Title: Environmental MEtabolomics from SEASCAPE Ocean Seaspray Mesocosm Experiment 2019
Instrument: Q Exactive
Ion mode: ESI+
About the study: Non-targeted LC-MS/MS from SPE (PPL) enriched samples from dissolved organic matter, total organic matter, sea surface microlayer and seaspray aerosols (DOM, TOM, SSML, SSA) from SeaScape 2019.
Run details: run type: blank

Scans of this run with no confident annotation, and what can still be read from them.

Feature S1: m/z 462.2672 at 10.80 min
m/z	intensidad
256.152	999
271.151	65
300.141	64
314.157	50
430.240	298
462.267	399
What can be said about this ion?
Mass differences fit CH4O to 430.240. Formula candidates: C20H41NNaO9+ 0.09. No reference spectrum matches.

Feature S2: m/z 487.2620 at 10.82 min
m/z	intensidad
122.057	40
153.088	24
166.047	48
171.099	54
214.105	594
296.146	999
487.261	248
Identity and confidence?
Formula candidates: C21H40N2NaO9+ 0.09. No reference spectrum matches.

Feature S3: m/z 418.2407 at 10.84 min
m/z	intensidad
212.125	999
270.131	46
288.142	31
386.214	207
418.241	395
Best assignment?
Mass differences fit CH4O to 386.214. Formula candidates: C18H37NNaO8+ 0.62. Top candidate: [M+Na]+ of C18H37NO8. Under C18H37NNaO8+: main product ions: 386.214 C17H33NNaO7+, 270.131 C11H21NNaO5+, 212.125 C9H19NNaO3+. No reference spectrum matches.

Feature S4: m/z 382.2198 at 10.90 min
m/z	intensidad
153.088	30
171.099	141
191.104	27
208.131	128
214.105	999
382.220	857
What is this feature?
Formula candidates: C18H33NNaO6+ 0.25. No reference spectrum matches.

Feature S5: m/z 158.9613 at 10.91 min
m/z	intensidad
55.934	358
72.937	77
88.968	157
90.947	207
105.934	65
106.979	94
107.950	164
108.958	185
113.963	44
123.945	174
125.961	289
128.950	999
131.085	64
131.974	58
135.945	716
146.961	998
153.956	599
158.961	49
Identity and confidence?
Reads as inorganic or metal-containing ion.

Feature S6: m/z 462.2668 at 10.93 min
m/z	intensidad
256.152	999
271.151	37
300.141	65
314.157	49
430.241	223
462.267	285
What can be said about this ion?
Ion formula probably C20H41NNaO9+. Another ion of the same compound would help confirm this.
Peaks: m/z 256.152 C11H23NNaO4+ | m/z 300.141 C12H23NNaO6+ | m/z 314.157 C13H25NNaO6+ | m/z 430.241 C19H37NNaO8+ loss of CH4O | m/z 462.267 C20H41NNaO9+ precursor

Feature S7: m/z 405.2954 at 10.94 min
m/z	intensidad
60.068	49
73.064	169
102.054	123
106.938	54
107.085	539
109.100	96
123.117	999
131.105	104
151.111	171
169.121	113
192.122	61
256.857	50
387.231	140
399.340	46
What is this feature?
Fragments with one fitting formula: 123.117 C9H15+, 107.085 C8H11+, 102.054 C4H8NO2+, 73.064 C4H9O+. Formula candidates: C20H41N2O6+ 0.32. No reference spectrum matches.

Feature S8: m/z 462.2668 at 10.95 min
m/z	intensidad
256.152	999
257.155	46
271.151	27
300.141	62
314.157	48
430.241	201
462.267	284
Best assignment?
Ion formula probably C20H41NNaO9+. Another ion of the same compound would help confirm this.
Peaks: m/z 256.152 C11H23NNaO4+ | m/z 300.141 C12H23NNaO6+ | m/z 314.157 C13H25NNaO6+ | m/z 430.241 C19H37NNaO8+ loss of CH4O | m/z 462.267 C20H41NNaO9+ precursor

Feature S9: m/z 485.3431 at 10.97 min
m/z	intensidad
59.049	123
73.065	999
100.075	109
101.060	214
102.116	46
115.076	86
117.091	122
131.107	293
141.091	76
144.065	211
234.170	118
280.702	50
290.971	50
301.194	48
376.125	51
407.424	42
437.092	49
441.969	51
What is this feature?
Fragments with one fitting formula: 144.065 C6H10NO3+, 141.091 C8H13O2+, 131.107 C7H15O2+, 117.091 C6H13O2+, 115.076 C6H11O2+, 101.060 C5H9O2+, 100.075 C5H10NO+, 73.065 C4H9O+, 59.049 C3H7O+. Formula candidates: C22H49N2O9+ 0.10. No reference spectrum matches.

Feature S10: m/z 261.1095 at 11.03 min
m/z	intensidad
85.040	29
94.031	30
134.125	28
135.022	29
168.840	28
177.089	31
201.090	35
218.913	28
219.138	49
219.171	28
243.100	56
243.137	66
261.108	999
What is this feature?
Ion formula C13H18NaO4+; adduct and structure open. Another ion of the same compound would help confirm this.

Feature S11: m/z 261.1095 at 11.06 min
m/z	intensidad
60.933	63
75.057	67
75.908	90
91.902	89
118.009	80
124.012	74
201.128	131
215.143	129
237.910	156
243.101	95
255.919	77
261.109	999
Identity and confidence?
Ion formula C13H18NaO4+; adduct and structure open. Another ion of the same compound would help confirm this.

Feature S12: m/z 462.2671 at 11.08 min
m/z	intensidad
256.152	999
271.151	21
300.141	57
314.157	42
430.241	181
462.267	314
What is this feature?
Ion formula probably C20H41NNaO9+. Another ion of the same compound would help confirm this.
Peaks: m/z 256.152 C11H23NNaO4+ | m/z 300.141 C12H23NNaO6+ | m/z 314.157 C13H25NNaO6+ | m/z 430.241 C19H37NNaO8+ loss of CH4O | m/z 462.267 C20H41NNaO9+ precursor

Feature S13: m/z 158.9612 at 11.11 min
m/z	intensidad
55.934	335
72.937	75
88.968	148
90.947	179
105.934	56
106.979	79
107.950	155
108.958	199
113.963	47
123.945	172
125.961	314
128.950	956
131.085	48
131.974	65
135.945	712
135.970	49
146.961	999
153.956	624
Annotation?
Reads as inorganic or metal-containing ion.

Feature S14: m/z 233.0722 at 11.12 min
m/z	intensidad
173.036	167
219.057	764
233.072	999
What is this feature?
[M+H]+ of C13H13O2P, probably [methoxy(phenyl)phosphoryl]benzene, COP(=O)(c1ccccc1)c1ccccc1.
Candidates for C13H13O2P [M+H]+, with the chance of each: 71% [methoxy(phenyl)phosphoryl]benzene, COP(=O)(c1ccccc1)c1ccccc1 | 29% other
Peaks: m/z 219.057 C12H12O2P+ loss of CH2 | m/z 233.072 C13H14O2P+ precursor

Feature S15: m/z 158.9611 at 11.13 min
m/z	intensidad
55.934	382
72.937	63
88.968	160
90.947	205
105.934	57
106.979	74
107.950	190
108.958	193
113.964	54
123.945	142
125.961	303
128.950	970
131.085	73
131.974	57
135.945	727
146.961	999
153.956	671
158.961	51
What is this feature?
Reads as inorganic or metal-containing ion.
